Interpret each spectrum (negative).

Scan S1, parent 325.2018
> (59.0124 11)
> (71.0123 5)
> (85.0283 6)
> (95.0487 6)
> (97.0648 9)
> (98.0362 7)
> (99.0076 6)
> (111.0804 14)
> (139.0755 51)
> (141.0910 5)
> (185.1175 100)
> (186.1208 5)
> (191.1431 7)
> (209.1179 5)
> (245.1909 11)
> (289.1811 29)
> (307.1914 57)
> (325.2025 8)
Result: The ion is C18H29O5-. Collision energy 27.5.

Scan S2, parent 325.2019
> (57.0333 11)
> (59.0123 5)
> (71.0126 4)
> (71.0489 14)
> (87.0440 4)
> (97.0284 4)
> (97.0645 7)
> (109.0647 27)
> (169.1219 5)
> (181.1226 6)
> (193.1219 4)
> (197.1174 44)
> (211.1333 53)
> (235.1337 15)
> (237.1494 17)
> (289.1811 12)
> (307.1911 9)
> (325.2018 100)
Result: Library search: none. No confident formula. Losses from the precursor: H2O to 307.1911, 2 H2O to 289.1811. Collision energy 27.5.

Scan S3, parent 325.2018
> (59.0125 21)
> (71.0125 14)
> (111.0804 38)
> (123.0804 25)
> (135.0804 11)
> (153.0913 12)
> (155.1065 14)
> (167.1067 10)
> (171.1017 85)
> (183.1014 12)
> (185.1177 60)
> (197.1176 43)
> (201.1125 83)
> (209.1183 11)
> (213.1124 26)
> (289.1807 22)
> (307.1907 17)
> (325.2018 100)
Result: Best ion formula, uncertain: C18H29O5-. The call may need more than this one scan. Collision energy 27.5.

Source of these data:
Organism listed for the study: Passiflora edulis
Mass spectrometer: Q Exactive
Study: Reference metabolome of Passiflora edulis, several tissues, redundant spectra removed
